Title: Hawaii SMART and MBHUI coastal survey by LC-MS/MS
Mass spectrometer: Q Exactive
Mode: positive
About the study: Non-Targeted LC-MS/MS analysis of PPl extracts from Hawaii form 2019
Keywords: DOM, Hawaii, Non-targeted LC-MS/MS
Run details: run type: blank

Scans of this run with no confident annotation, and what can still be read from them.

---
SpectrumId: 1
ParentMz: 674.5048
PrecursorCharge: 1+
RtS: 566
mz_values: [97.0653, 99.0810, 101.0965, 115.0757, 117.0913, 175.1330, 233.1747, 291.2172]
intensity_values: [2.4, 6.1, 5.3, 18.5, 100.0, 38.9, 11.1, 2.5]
ion: [null, "C6H11O+", "C6H13O+", "C6H11O2+", "C6H13O2+", "C9H19O3+", "C12H25O4+", null]
Annotation: Likely PPG (11), CC(O)COC(C)COC(C)COC(C)COC(C)COC(C)COC(C)COC(C)COC(C)COC(C)COC(C)CO (C33H68O12, [M+NH4]+). Class: Organooxygen compounds. Confidence 0.71.
Structure candidates for C33H68O12 [M+NH4]+, most likely first: 0.71 PPG (11), CC(O)COC(C)COC(C)COC(C)COC(C)COC(C)COC(C)COC(C)COC(C)COC(C)COC(C)CO; 0.29 not listed

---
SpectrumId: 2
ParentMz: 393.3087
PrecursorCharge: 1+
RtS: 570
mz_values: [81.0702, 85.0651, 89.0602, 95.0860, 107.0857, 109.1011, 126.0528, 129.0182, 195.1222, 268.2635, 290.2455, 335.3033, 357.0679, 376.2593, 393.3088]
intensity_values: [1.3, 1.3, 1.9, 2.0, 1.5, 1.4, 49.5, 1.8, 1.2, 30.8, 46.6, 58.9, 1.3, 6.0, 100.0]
ion: [null, null, null, null, null, null, "C4H9NNaO2+", null, null, null, "C17H33NNaO+ loss of C4H9NO2", "C19H40N2NaO+ loss of C2H2O2", null, null, "C21H42N2NaO3+ precursor"]
Annotation: [M+Na]+ of C21H42N2O3; a weak lead is Myristamidopropyl betaine, CCCCCCCCCCCCCC(=O)NCCC[N+](C)(C)CC(=O)[O-] or something close to it. Class: Carboxylic acids and derivatives. Confidence 0.66.
Structure candidates for C21H42N2O3 [M+Na]+, most likely first: 0.66 Myristamidopropyl betaine, CCCCCCCCCCCCCC(=O)NCCC[N+](C)(C)CC(=O)[O-]; 0.34 not listed

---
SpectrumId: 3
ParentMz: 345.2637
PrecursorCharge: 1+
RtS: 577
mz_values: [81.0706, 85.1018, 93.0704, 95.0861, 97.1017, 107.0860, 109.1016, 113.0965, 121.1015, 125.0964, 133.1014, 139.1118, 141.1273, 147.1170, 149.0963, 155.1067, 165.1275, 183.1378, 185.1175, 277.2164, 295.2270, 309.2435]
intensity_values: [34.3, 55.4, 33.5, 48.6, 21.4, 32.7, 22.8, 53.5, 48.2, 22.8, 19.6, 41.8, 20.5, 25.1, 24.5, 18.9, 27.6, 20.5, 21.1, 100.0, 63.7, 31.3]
ion: ["C6H9+", "C6H13+", "C7H9+", "C7H11+", "C7H13+", "C8H11+", "C8H13+", "C7H13O+", "C9H13+", "C8H13O+", "C10H13+", "C9H15O+", "C9H17O+", "C11H15+ loss of C8H22O5", "C10H13O+ loss of C9H24O4", "C9H15O2+ loss of C10H22O3", "C11H17O+ loss of C8H20O4", "C11H19O2+ loss of C8H18O3", "C10H17O3+ loss of C9H20O2", "C18H29O2+ loss of CH8O3", "C18H31O3+ loss of CH6O2", "C19H33O3+ loss of 2 H2O"]
Annotation: A weak lead: FA 18:1;O3 methyl ester, C19H36O5, [M+H]+. Confidence 0.54.

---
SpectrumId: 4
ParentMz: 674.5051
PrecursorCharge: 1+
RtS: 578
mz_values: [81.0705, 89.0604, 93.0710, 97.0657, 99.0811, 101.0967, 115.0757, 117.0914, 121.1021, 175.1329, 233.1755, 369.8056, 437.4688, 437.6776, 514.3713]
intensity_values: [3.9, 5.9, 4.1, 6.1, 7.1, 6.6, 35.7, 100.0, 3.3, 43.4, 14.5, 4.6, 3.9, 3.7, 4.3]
ion: [null, "C4H9O2+ (*COC(C)CO)", "C7H9+", "C6H9O+", "C6H11O+", "C6H13O+", "C6H11O2+", "C6H13O2+", null, "C9H19O3+", "C12H25O4+", null, null, null, null]
Annotation: Likely PPG (11), CC(O)COC(C)COC(C)COC(C)COC(C)COC(C)COC(C)COC(C)COC(C)COC(C)COC(C)CO (C33H68O12, [M+NH4]+). Class: Organooxygen compounds. Confidence 0.70.
Structure candidates for C33H68O12 [M+NH4]+, most likely first: 0.70 PPG (11), CC(O)COC(C)COC(C)COC(C)COC(C)COC(C)COC(C)COC(C)COC(C)COC(C)COC(C)CO; 0.30 not listed

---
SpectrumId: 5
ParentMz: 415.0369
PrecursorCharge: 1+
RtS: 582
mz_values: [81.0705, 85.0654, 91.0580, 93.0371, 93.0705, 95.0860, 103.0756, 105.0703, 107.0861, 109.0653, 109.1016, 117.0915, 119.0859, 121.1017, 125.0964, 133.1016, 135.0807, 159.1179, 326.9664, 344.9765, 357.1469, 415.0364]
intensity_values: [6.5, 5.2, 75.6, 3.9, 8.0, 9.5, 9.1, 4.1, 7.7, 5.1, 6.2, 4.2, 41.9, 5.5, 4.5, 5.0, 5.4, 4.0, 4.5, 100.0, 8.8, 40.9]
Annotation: Small ions: 135.0807 C9H11O+, 133.1016 C10H13+, 121.1017 C9H13+, 119.0859 C9H11+, 109.1016 C8H13+, 109.0653 C7H9O+, 107.0861 C8H11+, 103.0756 C5H11O2+, 95.0860 C7H11+, 93.0705 C7H9+, 85.0654 C5H9O+, 81.0705 C6H9+. No confident formula. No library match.

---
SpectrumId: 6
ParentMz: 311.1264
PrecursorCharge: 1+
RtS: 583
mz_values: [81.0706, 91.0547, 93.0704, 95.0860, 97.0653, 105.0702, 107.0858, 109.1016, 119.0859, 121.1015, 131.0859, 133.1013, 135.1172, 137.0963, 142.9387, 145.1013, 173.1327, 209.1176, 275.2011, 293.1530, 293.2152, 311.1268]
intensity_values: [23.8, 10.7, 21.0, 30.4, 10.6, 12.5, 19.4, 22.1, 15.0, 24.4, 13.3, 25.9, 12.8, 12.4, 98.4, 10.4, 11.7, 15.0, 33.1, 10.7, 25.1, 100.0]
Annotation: Small ions: 173.1327 C13H17+, 145.1013 C11H13+, 137.0963 C9H13O+, 135.1172 C10H15+, 133.1013 C10H13+, 131.0859 C10H11+, 121.1015 C9H13+, 119.0859 C9H11+, 109.1016 C8H13+, 107.0858 C8H11+, 105.0702 C8H9+, 97.0653 C6H9O+, 95.0860 C7H11+, 93.0704 C7H9+, 91.0547 C7H7+, 81.0706 C6H9+. No confident formula. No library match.

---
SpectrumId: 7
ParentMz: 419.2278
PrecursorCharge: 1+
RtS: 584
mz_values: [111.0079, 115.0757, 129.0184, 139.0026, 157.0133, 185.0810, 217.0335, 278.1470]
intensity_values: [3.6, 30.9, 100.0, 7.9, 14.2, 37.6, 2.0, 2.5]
ion: [null, "C6H11O2+", "C5H5O4+", null, "C6H5O5+", "C9H13O4+", null, null]
Annotation: [M+H]+ of C20H34O9; a weak lead is CCCCOC(=O)COC(=O)CC(O)(CC(=O)OCCCC)C(=O)OCCCC or something close to it. Confidence 0.51.

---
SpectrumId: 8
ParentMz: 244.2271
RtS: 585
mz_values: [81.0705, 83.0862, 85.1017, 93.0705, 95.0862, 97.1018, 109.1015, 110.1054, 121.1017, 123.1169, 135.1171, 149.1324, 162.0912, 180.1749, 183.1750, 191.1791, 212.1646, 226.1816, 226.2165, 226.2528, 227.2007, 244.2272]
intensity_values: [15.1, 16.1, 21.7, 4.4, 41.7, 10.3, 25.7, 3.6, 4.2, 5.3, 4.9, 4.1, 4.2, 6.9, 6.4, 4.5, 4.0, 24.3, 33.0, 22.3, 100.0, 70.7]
ion: ["C6H9+ loss of C8H21NO2", "C6H11+ loss of C8H19NO2", "C6H13+ loss of C8H17NO2", "C7H9+ loss of C7H21NO2", "C7H11+ loss of C7H19NO2", "C7H13+ loss of C7H17NO2", "C8H13+ loss of C6H17NO2", null, "C9H13+ loss of C5H17NO2", "C9H15+ loss of C5H15NO2", null, "C11H17+ loss of C3H13NO2", null, "C12H22N+ loss of C2H8O2", "C12H23O+ loss of C2H7NO", null, null, null, "C14H28NO+ loss of H2O", null, "C14H27O2+ loss of NH3", "C14H30NO2+ precursor"]
Annotation: [M+H]+ of C14H29NO2; a weak lead is N-(3-hydroxypropyl)undecanamide, CCCCCCCCCCC(=O)NCCCO or something close to it. Confidence 0.52.
Structure candidates for C14H29NO2 [M+H]+, most likely first: 0.30 N-lauroylethanolamine, CCCCCCCCCCCC(=O)NCCO; 0.11 N-(3-hydroxypropyl)undecanamide, CCCCCCCCCCC(=O)NCCCO; 0.05 2-aminoethyl dodecanoate, CCCCCCCCCCCC(=O)OCCN; 0.54 not listed
